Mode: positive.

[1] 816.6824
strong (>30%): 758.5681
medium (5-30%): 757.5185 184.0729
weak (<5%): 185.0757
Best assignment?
Best ion formula, uncertain: C47H95NO7P+. Elutes at 7.5 min.

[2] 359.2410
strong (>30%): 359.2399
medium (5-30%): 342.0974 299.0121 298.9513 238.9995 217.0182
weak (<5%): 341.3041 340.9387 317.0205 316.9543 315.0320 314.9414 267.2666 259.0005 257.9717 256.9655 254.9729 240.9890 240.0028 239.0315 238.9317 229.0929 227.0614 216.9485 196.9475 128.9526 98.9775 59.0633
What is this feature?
Best ion formula, uncertain: C17H36NaO6+. This ion alone may not settle the call. Elutes at 17.7 min.

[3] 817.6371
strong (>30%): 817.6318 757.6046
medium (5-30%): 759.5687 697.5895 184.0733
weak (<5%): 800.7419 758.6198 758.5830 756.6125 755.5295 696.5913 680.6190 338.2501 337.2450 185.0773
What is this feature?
Best ion formula, uncertain: C51H86NaO6+. This ion alone may not settle the call. Elutes at 9.4 min.

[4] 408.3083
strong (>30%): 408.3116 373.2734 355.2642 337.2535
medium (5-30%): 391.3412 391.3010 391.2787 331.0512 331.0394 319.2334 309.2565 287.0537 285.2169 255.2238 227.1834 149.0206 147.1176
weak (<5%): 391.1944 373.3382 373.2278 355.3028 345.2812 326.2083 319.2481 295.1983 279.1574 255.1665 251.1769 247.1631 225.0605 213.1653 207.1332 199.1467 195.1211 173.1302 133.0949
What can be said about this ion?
Losses from the precursor: H2O + NH3 to 373.2734. Fragments with one fitting formula: 147.1176 C11H15+. Tentative formulas, best first: C24H42NO4+ (score 0.49, explains 45%). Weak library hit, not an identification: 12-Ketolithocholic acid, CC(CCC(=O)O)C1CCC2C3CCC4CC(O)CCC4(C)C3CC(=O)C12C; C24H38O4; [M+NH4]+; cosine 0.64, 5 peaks. Elutes at 0.6 min.

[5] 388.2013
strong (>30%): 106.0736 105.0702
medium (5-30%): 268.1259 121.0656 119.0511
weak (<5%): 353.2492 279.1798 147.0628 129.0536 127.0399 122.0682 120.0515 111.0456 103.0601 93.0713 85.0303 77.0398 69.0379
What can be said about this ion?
Fragments with one fitting formula: 121.0656 C8H9O+, 105.0702 C8H9+. Elutes at 0.5 min.

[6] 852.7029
strong (>30%): 852.6913
medium (5-30%): 770.6281 [C48H84NO6+ (C6H10 lost)]
weak (<5%): 849.9420 835.7192 835.6785 [C54H91O6+ (NH3 lost)] 835.6479 834.7769 817.6731 [C54H89O5+ (H2O + NH3 lost)] 817.6293 801.6367 794.6249 [C50H84NO6+ (C4H10 lost)] 793.5999 748.5385 613.5232 [C40H69O4+] 609.4800 599.5155 599.4940 597.4694 595.4763 [C39H63O4+] 593.4459 579.4995 [C36H67O5+] 573.4677 571.4939 [C34H67O6+] 571.4641 565.5166 [C36H69O4+] 565.4715 551.5002 [C35H67O4+] 551.4725 547.4926 [C32H67O6+] 537.4762 533.4441 [C33H59NO4+•] 531.4421 [C34H59O4+] 521.4521 507.4323 [C31H57NO4+•] 195.0350 184.0726 [C9H12O4+•]
Annotation?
Best ion formula, uncertain: C54H94NO6+. Elutes at 9.7 min.

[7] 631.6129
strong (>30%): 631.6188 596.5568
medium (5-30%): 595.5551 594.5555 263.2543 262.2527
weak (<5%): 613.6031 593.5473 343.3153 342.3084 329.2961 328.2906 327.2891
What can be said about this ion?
Tentative formulas, best first: C41H79N2O2+ (score 0.40, explains 20%). Elutes at 8.7 min.

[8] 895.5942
strong (>30%): 701.5560
medium (5-30%): 895.6046 [C45H88N2O13P+ (precursor)] 184.0734 [C5H15NO4P+]
weak (<5%): 683.5417
What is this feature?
Best ion formula, uncertain: C45H88N2O13P+. This ion alone may not settle the call. Elutes at 5.5 min.

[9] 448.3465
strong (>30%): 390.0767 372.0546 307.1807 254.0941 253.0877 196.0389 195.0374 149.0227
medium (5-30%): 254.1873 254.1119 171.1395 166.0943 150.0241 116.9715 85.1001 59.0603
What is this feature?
Fragments with one fitting formula: 85.1001 C6H13+, 59.0603 C2H7N2+. Elutes at 5.4 min.

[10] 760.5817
strong (>30%): 760.5804 [C42H83NO8P+ (precursor)]
medium (5-30%): 184.0722 [C5H15NO4P+]
weak (<5%): 742.5366 186.0806 185.0703
Which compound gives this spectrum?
Ion C42H83NO8P+, likely [M+H]+ of C42H82NO8P; structure open. Likely class: Glycerophospholipids. Elutes at 4.2 min.

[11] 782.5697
strong (>30%): 782.5646 [C44H81NO8P+ (precursor)]
medium (5-30%): 723.4958 [C41H72O8P+ (C3H9N lost)] 184.0736 [C5H15NO4P+]
weak (<5%): 769.6260 765.6272 747.6153 722.4849 719.5703 599.5070 599.4771 577.5049 551.5095 523.4689 [C33H63O4+] 59.0628
What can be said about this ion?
Likely the lipid PC 36:4 (C44H80NO8P, [M+H]+). Elutes at 9.6 min.

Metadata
Organism: Homo sapiens
Clinical group: healthy control
Method: positive mode QTOF
Material: fasted plasma
Title: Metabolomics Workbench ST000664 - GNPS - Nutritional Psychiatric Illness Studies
